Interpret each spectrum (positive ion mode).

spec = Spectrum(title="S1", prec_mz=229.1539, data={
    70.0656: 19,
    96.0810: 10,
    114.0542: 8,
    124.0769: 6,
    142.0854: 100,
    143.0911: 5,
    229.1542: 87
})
Peaks explained: 142.0854 C7H12NO2+, 114.0542 C5H8NO2+, 96.0810 C6H10N+, 70.0656 C4H8N+. [M]+ of C11H21N2O3; best candidate, uncertain: Tmap, CC(C(=O)N1CCCC1C(=O)[O-])[N+](C)(C)C. Estimated probability 0.68. Retention 0.4 min.
Candidates, with the chance of each: 0.68 Tmap, CC(C(=O)N1CCCC1C(=O)[O-])[N+](C)(C)C as [M]+; 0.03 C[N+](C)(C)CCC(=O)N1CCCC1C(=O)O as [M]+ (in silico); 0.29 other

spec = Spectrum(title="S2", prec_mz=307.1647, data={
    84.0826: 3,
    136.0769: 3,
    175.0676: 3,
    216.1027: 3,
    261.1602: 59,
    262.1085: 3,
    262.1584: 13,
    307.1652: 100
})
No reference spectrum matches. Candidate ion formulas, none certain: C16H23N2O4+, score 0.83. The first would be C16H22N2O4 as [M+H]+. Retention 0.7 min.

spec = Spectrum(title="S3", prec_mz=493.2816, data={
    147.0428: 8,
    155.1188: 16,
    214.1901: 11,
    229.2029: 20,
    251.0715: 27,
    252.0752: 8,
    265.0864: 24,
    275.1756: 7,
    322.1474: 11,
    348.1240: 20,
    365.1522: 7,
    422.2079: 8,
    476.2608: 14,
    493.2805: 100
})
Assigned ions: 348.1240 C21H18NO4+, 265.0864 C17H13O3+, 214.1901 C11H24N3O+. Tentative composition C28H37N4O4+. Estimated probability 0.70. Retention 3.3 min.
Candidates for C28H36N4O4 [M+H]+, with the chance of each: 0.44 O=C1C2c3cc(ccc3OC2c2ccc(O)cc2)C2CC(O)=NCCCN1CCCCNCCCN2; 0.07 O=C1CC2NCCCNCCCCN(CCCN1)C(=O)C=Cc1ccc(O)c(c1)Oc1ccc2cc1; 0.05 O=C1CC2NCCCNCCCCN(CCCN1)C(=O)C1c3c(cccc32)OC1c1ccc(O)cc1; 0.03 O=C1CC2NCCCCNCCCN(CCCN1)C(=O)C1c3cc2ccc3OC1c1ccc(O)cc1; 0.41 other

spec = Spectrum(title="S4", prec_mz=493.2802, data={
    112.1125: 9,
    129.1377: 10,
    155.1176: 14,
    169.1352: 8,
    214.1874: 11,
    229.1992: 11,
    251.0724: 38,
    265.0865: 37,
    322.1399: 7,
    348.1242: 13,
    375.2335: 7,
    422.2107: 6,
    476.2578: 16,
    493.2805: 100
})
Tentative composition C28H37N4O4+. A better scan would help confirm this. Estimated probability 0.69. Retention 3.3 min.
Candidates for C28H36N4O4 [M+H]+, with the chance of each: 0.28 O=C1C2c3cc(ccc3OC2c2ccc(O)cc2)C2CC(O)=NCCCN1CCCCNCCCN2; 0.05 O=C1CC2NCCCNCCCCN(CCCN1)C(=O)C=Cc1ccc(O)c(c1)Oc1ccc2cc1; 0.03 O=C1CC2NCCCNCCCCN(CCCN1)C(=O)C1c3c(cccc32)OC1c1ccc(O)cc1; 0.64 other

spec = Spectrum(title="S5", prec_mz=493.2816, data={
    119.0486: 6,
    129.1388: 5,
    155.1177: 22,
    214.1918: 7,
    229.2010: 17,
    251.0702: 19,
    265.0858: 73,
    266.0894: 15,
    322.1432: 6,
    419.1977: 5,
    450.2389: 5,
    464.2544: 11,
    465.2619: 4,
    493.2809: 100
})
Fragment formulas: 265.0858 C17H13O3+, 251.0702 C16H11O3+, 155.1177 C8H15N2O+. Tentatively O=C1C2c3cc(ccc3OC2c2ccc(O)cc2)C2CC(O)=NCCCN1CCCCNCCCN2 or a related isomer (C28H36N4O4, [M+H]+). Estimated probability 0.51. Retention 3.5 min.
Candidates for C28H36N4O4 [M+H]+, with the chance of each: 0.35 O=C1C2c3cc(ccc3OC2c2ccc(O)cc2)C2CC(O)=NCCCN1CCCCNCCCN2; 0.12 O=C1CC2NCCCNCCCCN(CCCN1)C(=O)C=Cc1ccc(O)c(c1)Oc1ccc2cc1; 0.11 O=C1CC2NCCCNCCCCN(CCCN1)C(=O)C1c3c(cccc32)OC1c1ccc(O)cc1; 0.06 O=C1CC2NCCCCNCCCN(CCCN1)C(=O)C1c3cc2ccc3OC1c1ccc(O)cc1; 0.36 other

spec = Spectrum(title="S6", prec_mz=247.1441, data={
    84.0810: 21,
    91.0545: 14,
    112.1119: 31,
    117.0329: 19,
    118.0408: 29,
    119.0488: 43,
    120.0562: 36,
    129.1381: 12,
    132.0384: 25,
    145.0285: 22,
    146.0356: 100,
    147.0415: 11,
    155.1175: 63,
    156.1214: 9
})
Tentative composition C14H19N2O2+. Another ion of the same compound would help confirm this. Estimated probability 0.51. Retention 3.5 min.

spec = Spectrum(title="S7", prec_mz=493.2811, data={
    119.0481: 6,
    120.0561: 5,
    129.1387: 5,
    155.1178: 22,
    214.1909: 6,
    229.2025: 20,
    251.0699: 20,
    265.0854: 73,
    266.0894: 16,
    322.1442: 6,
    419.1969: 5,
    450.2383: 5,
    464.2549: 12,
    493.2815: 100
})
Tentatively O=C1C2c3cc(ccc3OC2c2ccc(O)cc2)C2CC(O)=NCCCN1CCCCNCCCN2 or a related isomer (C28H36N4O4, [M+H]+). Estimated probability 0.51. Retention 3.5 min.
Candidates for C28H36N4O4 [M+H]+, with the chance of each: 0.35 O=C1C2c3cc(ccc3OC2c2ccc(O)cc2)C2CC(O)=NCCCN1CCCCNCCCN2; 0.12 O=C1CC2NCCCNCCCCN(CCCN1)C(=O)C=Cc1ccc(O)c(c1)Oc1ccc2cc1; 0.11 O=C1CC2NCCCNCCCCN(CCCN1)C(=O)C1c3c(cccc32)OC1c1ccc(O)cc1; 0.06 O=C1CC2NCCCCNCCCN(CCCN1)C(=O)C1c3cc2ccc3OC1c1ccc(O)cc1; 0.36 other

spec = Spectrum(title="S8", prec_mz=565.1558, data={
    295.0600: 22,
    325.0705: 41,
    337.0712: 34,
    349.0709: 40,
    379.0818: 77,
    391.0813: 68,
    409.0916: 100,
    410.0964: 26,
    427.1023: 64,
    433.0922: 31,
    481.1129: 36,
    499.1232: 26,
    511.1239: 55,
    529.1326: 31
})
Peaks explained: 511.1239 C26H23O11+, 481.1129 C25H21O10+, 427.1023 C22H19O9+, 325.0705 C18H13O6+. The ion is C26H29O14+. Class: Flavonoids. Estimated probability 1.00. Retention 3.5 min.

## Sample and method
Source given for the study: food metagenome
Mass spectrometer: maXis
Material: Grain_mixtures_zoo_foods_corn_base
Food category: food_source_plant
Method: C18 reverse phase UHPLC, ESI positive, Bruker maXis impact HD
Setting: solid material, frozen
Extract: ethanol-water (19:1)
Dataset: GFOP - Food - Beverage - Data set 1
Repository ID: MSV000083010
